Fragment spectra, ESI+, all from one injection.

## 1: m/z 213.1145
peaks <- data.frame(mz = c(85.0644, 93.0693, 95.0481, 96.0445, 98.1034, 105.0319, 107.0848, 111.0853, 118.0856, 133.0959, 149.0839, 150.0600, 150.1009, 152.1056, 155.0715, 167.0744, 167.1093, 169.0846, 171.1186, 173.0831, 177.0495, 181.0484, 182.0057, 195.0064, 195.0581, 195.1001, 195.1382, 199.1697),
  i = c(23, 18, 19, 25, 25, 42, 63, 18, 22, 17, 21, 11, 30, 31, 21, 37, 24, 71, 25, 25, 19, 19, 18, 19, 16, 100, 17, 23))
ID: Neutral losses: CH2O2 to 167.1093. tR 1.9 min.

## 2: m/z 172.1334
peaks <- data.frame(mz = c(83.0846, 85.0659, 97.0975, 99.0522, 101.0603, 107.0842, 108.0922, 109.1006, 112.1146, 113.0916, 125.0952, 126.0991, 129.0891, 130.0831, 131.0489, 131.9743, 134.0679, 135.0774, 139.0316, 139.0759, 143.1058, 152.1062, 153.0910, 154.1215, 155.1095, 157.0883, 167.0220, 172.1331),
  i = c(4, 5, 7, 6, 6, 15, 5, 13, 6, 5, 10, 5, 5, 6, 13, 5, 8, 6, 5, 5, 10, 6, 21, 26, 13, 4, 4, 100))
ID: Composition C9H18NO2+; not identified further. Possibly formed in the source. tR 2.7 min.

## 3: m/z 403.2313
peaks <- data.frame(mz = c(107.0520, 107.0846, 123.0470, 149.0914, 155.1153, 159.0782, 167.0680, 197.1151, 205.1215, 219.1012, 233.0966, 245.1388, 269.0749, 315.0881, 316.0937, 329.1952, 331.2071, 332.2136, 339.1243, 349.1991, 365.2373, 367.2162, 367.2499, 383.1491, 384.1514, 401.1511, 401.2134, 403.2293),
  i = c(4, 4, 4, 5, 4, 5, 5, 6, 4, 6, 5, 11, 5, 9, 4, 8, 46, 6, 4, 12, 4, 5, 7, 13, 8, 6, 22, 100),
  annotation = c(NA, "C8H11+", NA, NA, NA, NA, "C7H12NaO3+", "C9H18NaO3+", NA, "C13H15O3+", NA, "C12H21O5+", NA, NA, NA, NA, "C15H32NaO6+ loss of C3H4O2", NA, NA, NA, NA, NA, NA, NA, NA, NA, NA, "C18H36NaO8+ precursor"))
ID: Likely formula C18H36O8 ([M+Na]+, ion C18H36NaO8+). A better scan would help confirm this. Estimated probability 0.73. tR 3.9 min.
Possible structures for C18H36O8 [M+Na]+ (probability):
  CC(O)COC(C)COC(C)COC(C)COC(C)COCCC(=O)O, p=0.23
  CCC(C)COCCOCCOCCOCCOCCOCCC(=O)O, p=0.09
  none of these, p=0.68

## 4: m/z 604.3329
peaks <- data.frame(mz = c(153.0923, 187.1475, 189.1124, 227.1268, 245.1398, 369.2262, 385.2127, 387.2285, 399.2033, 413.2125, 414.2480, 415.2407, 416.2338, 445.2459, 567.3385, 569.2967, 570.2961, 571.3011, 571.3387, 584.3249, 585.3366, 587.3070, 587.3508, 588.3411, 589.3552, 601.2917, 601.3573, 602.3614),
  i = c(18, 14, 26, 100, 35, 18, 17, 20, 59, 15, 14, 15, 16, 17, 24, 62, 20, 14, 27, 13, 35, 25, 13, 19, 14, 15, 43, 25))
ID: Neutral losses: NH3 to 587.3070, HF to 584.3249, H2O + NH3 to 569.2967. tR 5.2 min.

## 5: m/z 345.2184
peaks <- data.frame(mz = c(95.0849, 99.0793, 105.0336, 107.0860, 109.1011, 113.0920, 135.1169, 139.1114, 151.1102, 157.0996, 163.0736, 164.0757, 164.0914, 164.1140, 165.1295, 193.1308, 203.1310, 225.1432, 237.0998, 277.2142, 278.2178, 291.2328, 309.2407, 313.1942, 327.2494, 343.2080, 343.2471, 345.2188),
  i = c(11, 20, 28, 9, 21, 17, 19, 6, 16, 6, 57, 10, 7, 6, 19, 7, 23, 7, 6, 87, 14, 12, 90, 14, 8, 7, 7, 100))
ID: Neutral losses: CH4O to 313.1942, HCl to 309.2407. Low-mass fragments fit 135.1169 C10H15+, 109.1011 C8H13+, 107.0860 C8H11+. tR 6.6 min.

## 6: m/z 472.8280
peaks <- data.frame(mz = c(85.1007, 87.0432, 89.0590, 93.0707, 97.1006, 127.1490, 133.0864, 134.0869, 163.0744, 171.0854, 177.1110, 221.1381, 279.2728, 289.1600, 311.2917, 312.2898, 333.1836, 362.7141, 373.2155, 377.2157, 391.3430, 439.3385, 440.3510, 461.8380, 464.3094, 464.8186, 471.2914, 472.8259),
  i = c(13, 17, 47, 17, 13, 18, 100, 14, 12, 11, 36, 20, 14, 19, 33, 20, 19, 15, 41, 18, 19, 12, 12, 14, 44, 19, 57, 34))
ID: Low-mass fragments fit 127.1490 C9H19+, 97.1006 C7H13+, 93.0707 C7H9+, 89.0590 C4H9O2+, 87.0432 C4H7O2+, 85.1007 C6H13+. Possible markers: 89.0590 (polyethylene glycol unit). tR 7.1 min.

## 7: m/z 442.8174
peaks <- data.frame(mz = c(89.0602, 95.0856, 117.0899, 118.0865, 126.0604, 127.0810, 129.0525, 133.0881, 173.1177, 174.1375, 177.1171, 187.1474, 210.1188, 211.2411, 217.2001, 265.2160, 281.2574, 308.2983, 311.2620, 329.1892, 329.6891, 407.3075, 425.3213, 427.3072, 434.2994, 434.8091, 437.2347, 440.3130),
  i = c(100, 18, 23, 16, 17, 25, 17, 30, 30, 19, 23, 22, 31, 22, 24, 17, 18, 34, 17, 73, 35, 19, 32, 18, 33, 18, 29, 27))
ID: Low-mass fragments fit 118.0865 C5H12NO2+, 95.0856 C7H11+, 89.0602 C4H9O2+. Possible markers: 89.0602 (polyethylene glycol unit). tR 7.7 min.

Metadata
Source given for the study: Homo sapiens
Instrument: maXis
Preparation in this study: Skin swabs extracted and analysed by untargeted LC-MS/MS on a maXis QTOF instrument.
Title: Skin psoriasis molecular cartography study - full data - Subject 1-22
Keywords: Skin, Psoriasis
Accession: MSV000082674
